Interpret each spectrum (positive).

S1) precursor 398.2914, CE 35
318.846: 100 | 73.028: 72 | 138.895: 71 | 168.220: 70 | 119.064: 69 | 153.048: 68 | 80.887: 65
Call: Best ion formula, uncertain: C22H40NO5+. This scan alone may not settle the call. Much of the strong signal is not assigned to this ion. Observed at 42 s.

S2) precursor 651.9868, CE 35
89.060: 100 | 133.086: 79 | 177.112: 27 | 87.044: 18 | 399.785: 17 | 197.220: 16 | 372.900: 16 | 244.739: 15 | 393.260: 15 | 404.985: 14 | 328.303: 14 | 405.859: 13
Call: Small ions: 89.060 C4H9O2+, 87.044 C4H7O2+. No confident formula. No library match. Observed at 43 s.

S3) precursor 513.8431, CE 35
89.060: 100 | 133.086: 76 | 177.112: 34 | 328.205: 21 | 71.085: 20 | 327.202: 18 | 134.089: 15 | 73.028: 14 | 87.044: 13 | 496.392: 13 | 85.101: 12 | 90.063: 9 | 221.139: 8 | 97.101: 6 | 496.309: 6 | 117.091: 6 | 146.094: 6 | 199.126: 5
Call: Likely inorganic or metal-containing ion. This scan alone may not settle the call. Observed at 44 s.

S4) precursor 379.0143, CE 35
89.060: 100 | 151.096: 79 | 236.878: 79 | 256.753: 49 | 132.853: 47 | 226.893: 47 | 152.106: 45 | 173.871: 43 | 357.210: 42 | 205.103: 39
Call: Likely inorganic or metal-containing ion. This scan alone may not settle the call. The spectrum may be mixed. Observed at 44 s.

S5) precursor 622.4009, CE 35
89.060: 100 C4H9O2+ | 133.086: 72 | 87.044: 31 C4H7O2+ | 177.112: 30 C8H17O4+ | 306.851: 15 | 134.089: 14 | 283.175: 14 C12H27O7+ | 221.139: 14 C10H21O5+ | 584.405: 13 | 177.875: 12 | 245.110: 12 | 89.103: 11
Call: Likely formula C27H56O14 ([M+NH4]+, ion C27H60NO14+). Likely class: Organooxygen compounds. This scan alone may not settle the call. Observed at 46 s.
Candidates for C27H56O14 [M+NH4]+, with the chance of each: COCCOCCOCCOCCOCCOCCOCCOCCOCCOCCOCCOCCOCCO (0.30); CC(O)COCCOCCOCCOCCOCCOCCOCCOCCOCCOCCOCCOCCO (in silico) (0.03); something else (0.67)

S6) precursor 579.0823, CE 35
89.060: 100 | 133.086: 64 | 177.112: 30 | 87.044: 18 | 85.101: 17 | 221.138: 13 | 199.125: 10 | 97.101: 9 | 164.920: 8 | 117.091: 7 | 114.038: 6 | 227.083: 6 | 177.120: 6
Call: Small ions: 117.091 C6H13O2+, 97.101 C7H13+, 89.060 C4H9O2+, 87.044 C4H7O2+, 85.101 C6H13+. No confident formula. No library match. Observed at 47 s.

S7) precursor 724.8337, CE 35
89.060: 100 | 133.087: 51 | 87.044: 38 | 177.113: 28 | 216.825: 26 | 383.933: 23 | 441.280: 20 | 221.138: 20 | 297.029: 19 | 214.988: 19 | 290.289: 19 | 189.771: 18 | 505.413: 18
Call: Small ions: 89.060 C4H9O2+, 87.044 C4H7O2+. No confident formula. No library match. Observed at 48 s.

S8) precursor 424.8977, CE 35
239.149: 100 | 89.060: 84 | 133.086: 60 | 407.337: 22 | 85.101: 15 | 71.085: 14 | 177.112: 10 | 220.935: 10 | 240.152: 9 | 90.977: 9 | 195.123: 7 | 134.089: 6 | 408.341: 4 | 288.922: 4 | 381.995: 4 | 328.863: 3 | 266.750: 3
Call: Small ions: 89.060 C4H9O2+, 85.101 C6H13+, 71.085 C5H11+. No confident formula. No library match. The spectrum may be mixed. Observed at 49 s.

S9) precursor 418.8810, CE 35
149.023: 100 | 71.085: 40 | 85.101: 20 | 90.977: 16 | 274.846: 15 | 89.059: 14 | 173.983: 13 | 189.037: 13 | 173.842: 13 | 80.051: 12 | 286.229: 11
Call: Small ions: 89.059 C4H9O2+, 85.101 C6H13+, 71.085 C5H11+. No confident formula. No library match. The spectrum may be mixed. Observed at 49 s.

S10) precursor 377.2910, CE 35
89.060: 100 C4H9O2+ | 71.085: 78 C5H11+ | 195.123: 58 C8H19O5+ loss of C12H22O | 133.086: 56 | 85.101: 28 C6H13+ | 227.202: 20 | 356.842: 17 | 190.833: 16 | 188.813: 16 | 184.916: 16 | 98.938: 15 | 102.862: 14
Call: Best ion formula, uncertain: C20H41O6+. Observed at 50 s.

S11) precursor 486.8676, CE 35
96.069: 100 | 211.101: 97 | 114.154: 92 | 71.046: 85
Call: Likely inorganic or metal-containing ion. This scan alone may not settle the call. Observed at 50 s.

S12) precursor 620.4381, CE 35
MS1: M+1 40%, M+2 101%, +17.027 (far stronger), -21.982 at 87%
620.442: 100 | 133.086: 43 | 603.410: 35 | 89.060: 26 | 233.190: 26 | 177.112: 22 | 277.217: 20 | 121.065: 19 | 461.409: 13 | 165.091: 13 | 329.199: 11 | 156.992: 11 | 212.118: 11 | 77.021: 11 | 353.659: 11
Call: Mass differences fit NH3 to 603.410. Small ions: 121.065 C8H9O+, 89.060 C4H9O2+. No confident formula. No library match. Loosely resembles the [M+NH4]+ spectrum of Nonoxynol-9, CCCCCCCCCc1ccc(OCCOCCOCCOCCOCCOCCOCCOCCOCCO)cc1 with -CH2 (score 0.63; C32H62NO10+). Observed at 51 s.

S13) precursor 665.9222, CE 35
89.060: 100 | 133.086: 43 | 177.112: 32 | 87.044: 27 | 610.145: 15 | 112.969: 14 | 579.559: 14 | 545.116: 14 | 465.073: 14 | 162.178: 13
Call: Small ions: 89.060 C4H9O2+, 87.044 C4H7O2+. No confident formula. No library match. Observed at 53 s.

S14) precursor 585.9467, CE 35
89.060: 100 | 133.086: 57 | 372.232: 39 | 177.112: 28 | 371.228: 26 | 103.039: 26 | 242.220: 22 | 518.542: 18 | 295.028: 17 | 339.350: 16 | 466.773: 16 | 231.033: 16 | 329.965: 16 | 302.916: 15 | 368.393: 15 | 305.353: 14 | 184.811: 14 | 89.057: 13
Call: Small ions: 103.039 C4H7O3+, 89.060 C4H9O2+. No confident formula. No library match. The spectrum may be mixed. Observed at 55 s.

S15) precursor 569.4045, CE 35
89.060: 100 | 133.086: 77 | 239.918: 28 | 87.044: 28 C4H7O2+ | 530.686: 25 | 424.310: 24 | 552.412: 24 | 329.780: 24 | 461.102: 23 | 318.001: 22 | 294.899: 22 | 177.112: 22 | 249.094: 19
Call: Best ion formula, uncertain: C32H57O8+. Observed at 56 s.

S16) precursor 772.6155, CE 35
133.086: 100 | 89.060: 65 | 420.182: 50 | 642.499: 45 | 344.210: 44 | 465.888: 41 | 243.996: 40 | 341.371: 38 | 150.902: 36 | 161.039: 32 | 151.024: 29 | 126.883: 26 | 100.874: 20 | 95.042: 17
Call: Small ions: 89.060 C4H9O2+. No confident formula. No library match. Observed at 57 s.

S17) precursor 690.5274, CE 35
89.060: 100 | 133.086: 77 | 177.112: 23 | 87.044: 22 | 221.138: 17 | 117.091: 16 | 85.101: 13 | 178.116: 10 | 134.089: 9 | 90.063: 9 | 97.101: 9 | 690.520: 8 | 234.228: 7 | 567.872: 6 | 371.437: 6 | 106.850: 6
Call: Small ions: 117.091 C6H13O2+, 97.101 C7H13+, 89.060 C4H9O2+, 87.044 C4H7O2+, 85.101 C6H13+. No confident formula. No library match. The spectrum may be mixed. Observed at 60 s.

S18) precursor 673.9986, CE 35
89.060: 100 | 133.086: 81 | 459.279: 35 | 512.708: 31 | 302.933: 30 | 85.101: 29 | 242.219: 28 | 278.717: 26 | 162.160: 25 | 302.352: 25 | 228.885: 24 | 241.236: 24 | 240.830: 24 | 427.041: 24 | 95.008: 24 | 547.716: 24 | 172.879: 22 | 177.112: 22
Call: Small ions: 162.160 C7H20N3O+, 89.060 C4H9O2+, 85.101 C6H13+. No confident formula. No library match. The spectrum may be mixed. Observed at 60 s.

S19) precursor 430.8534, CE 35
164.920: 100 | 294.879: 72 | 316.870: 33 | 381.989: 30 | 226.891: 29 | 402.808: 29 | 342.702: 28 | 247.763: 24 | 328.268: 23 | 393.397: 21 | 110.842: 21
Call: Likely inorganic or metal-containing ion. The spectrum may be mixed. Observed at 62 s.

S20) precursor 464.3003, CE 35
149.023: 100 C8H5O3+ | 89.060: 79 | 133.086: 53 | 71.085: 48 C5H11+ | 199.975: 44 | 301.960: 39 | 378.970: 39 | 95.039: 39 | 100.132: 36 | 73.078: 33
Call: Best ion formula, uncertain: C26H42NO6+. The spectrum may be mixed. Observed at 63 s.

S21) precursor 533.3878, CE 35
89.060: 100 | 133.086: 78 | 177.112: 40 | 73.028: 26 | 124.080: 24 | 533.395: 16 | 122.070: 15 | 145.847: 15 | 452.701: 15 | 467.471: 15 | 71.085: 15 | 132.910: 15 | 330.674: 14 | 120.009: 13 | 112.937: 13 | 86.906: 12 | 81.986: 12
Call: Small ions: 89.060 C4H9O2+, 73.028 C3H5O2+, 71.085 C5H11+. No confident formula. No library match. The spectrum may be mixed. Observed at 64 s.

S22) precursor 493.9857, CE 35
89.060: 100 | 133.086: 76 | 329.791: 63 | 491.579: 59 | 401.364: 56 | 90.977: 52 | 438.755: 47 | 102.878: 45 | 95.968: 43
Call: Likely inorganic or metal-containing ion. Observed at 64 s.

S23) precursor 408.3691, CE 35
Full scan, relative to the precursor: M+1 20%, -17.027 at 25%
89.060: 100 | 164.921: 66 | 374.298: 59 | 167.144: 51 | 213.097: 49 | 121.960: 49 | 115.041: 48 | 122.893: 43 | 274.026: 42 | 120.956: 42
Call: Best ion formula, uncertain: C22H50NO5+. This scan alone may not settle the call. Much of the strong signal is not assigned to this ion. Observed at 64 s.

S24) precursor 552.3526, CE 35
89.060: 100 | 133.086: 47 | 283.175: 23 C12H27O7+ | 185.145: 20 | 233.216: 20 | 457.326: 20 | 361.174: 19 | 373.001: 19 | 302.925: 18 | 398.229: 18 C21H34O7+• | 173.117: 15 C9H17O3+
Call: Best ion formula, uncertain: C30H50NO8+. This scan alone may not settle the call. The spectrum may be mixed. Observed at 64 s.

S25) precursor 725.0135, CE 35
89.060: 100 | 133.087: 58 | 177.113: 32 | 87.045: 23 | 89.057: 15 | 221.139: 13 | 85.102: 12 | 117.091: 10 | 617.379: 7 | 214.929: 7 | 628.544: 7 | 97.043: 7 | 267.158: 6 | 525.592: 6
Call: Small ions: 117.091 C6H13O2+, 89.060 C4H9O2+, 87.045 C4H7O2+, 85.102 C6H13+. No confident formula. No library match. Observed at 64 s.

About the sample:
Organism: Homo sapiens
Acquired on: Obitrap ID-X Tribrid
Decomposition stage: Skeletonised
Method: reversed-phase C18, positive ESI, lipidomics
Clinical group: deceased body donor
Time: 834 days post-mortem
Material: tibial bone
Data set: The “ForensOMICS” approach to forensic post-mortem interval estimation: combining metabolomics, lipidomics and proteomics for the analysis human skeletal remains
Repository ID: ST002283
